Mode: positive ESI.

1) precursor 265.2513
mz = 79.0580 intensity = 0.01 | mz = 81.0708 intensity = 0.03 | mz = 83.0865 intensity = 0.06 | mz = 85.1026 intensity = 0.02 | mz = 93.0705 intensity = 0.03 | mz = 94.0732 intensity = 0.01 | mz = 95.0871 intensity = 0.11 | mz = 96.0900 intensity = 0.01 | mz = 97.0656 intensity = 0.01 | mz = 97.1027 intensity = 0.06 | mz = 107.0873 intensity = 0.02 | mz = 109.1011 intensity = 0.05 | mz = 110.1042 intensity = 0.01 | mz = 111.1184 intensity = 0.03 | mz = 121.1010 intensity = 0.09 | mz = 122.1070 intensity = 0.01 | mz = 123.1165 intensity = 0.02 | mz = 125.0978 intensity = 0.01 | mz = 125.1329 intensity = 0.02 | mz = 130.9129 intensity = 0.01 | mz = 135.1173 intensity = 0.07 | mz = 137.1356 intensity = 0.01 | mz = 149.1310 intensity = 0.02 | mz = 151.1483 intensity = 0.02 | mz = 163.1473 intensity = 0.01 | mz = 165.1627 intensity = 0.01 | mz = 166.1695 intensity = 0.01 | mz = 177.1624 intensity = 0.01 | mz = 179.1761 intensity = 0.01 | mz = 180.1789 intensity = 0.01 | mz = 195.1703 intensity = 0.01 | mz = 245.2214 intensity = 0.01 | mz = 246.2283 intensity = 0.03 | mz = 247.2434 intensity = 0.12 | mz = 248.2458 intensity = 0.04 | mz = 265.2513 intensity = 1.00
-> Small ions: 151.1483 C11H19+, 135.1173 C10H15+, 125.1329 C9H17+, 123.1165 C9H15+, 121.1010 C9H13+, 109.1011 C8H13+, 93.0705 C7H9+. Retention 9.8 min.

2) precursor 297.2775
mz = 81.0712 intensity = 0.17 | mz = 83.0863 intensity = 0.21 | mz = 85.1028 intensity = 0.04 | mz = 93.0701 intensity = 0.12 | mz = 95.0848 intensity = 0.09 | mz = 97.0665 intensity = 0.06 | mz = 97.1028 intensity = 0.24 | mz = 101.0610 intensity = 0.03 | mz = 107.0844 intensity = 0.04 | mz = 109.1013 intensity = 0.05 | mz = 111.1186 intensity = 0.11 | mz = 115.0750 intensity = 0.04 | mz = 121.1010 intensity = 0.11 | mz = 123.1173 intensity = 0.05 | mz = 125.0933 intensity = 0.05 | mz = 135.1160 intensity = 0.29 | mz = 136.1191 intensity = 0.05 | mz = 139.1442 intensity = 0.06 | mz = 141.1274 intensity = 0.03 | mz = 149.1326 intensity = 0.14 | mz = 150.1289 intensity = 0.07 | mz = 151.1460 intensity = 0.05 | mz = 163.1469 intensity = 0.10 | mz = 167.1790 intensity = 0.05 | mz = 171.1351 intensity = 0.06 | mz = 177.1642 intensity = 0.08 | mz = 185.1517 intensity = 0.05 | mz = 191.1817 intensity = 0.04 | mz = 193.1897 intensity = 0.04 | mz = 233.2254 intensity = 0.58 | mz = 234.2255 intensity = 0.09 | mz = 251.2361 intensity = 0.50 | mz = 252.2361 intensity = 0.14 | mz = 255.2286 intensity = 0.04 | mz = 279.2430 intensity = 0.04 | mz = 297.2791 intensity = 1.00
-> Ion formula probably C19H37O2+. A better scan would help confirm this. Retention 9.8 min.

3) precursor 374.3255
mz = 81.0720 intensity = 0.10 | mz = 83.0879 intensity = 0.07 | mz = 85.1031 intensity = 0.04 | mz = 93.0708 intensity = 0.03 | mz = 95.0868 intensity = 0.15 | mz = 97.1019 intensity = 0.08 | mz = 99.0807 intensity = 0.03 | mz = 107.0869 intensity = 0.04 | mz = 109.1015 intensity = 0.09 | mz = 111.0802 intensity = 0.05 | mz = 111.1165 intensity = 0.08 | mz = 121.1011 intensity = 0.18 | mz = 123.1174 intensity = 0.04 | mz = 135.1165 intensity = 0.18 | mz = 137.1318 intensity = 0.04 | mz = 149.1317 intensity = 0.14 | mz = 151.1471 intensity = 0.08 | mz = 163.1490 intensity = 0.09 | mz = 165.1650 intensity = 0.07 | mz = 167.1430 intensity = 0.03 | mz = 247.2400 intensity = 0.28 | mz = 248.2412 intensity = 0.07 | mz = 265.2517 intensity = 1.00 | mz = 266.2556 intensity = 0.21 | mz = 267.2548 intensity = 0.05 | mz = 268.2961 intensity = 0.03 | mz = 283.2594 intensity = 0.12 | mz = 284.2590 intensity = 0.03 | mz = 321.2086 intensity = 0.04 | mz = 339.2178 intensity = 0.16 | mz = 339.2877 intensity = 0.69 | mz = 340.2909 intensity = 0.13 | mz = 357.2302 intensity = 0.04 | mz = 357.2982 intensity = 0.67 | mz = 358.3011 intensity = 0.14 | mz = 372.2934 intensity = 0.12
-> Composition C21H44NO4+; not identified further. A better scan would help confirm this. Retention 9.8 min.

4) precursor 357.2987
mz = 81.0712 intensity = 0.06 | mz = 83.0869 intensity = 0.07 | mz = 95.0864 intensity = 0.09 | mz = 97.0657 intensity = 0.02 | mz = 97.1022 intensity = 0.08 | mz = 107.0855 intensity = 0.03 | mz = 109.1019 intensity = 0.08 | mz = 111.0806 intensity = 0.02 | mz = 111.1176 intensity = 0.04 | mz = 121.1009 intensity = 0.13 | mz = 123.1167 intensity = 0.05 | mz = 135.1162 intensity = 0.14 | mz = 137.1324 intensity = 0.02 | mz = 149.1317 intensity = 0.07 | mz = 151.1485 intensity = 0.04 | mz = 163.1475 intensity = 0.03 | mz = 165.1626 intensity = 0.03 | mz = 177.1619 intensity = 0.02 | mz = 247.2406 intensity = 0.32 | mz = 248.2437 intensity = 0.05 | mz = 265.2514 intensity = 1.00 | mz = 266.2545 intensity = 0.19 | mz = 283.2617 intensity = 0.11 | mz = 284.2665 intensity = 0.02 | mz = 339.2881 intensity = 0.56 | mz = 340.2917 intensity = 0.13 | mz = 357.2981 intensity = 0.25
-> Composition C21H41O4+; not identified further. A better scan would help confirm this. Retention 9.8 min.

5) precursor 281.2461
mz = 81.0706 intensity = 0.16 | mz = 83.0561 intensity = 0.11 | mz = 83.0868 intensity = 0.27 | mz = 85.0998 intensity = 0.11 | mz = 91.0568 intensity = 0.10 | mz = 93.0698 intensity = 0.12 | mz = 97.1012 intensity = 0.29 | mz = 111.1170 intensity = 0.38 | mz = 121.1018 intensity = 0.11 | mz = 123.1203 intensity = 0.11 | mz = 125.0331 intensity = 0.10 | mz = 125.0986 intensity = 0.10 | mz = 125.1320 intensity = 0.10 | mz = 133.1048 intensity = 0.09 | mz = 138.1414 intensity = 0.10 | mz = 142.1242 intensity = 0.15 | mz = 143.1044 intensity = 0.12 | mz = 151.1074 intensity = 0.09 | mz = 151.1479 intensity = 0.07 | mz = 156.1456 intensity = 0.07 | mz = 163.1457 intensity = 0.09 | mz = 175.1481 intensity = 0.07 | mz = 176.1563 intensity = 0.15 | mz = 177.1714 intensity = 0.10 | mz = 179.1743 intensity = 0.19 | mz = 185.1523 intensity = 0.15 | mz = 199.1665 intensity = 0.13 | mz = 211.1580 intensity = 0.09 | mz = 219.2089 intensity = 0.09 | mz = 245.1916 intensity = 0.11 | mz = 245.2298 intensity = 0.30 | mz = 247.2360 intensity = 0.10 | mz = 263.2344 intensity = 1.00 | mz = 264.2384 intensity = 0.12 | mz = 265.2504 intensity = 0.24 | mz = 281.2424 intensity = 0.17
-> Fragments: 111.1170 C8H15+, 97.1012 C7H13+. Composition C18H33O2+; not identified further. Retention 9.9 min.

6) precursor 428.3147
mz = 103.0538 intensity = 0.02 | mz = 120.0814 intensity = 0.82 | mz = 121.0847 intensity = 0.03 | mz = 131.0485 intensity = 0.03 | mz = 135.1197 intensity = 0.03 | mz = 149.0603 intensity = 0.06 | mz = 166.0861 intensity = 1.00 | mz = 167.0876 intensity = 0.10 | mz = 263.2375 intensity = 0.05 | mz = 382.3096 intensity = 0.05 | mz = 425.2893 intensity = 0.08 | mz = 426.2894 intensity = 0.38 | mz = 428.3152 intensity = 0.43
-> Main product ions: 166.0861 C9H12NO2+, 149.0603 C9H9O2+, 120.0814 C8H10N+. A weak lead: FA 18:2 amide of phenylalanine, C27H41NO3, [M+H]+. (p = 0.66). Retention 9.9 min.

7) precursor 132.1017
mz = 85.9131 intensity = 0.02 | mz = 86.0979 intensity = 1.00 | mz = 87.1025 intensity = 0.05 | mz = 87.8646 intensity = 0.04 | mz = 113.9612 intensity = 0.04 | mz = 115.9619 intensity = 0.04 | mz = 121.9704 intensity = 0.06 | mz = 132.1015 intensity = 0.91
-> Composition C6H14NO2+; not identified further. A better scan would help confirm this. Retention 9.9 min.

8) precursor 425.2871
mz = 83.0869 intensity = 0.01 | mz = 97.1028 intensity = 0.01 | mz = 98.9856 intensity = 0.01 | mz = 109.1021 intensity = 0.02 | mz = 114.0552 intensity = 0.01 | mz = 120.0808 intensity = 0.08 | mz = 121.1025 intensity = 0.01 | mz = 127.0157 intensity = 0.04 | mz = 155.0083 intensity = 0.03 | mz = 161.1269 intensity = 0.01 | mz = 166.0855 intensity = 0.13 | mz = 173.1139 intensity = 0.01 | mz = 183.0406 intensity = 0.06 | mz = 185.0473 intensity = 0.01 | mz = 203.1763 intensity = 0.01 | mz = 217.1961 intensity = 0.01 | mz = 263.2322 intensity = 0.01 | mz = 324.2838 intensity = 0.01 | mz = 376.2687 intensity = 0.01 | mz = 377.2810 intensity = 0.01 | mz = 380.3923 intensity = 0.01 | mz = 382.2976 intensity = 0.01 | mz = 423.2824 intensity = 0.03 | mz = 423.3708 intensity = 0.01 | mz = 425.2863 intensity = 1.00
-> Small ions: 120.0808 C8H10N+, 109.1021 C8H13+. Retention 9.9 min.

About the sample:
Organism: Mus musculus
Mass spectrometer: maXis
Sample: time: 5 months; extract: ethanol-water (9:1); strain: FVB; antibiotics: none; health: NASH driven HCC, TGFbrko; method: reverse phase C18, ESI positive, maXis Impact HD; material: feces; treatment: high-fat diet
Project: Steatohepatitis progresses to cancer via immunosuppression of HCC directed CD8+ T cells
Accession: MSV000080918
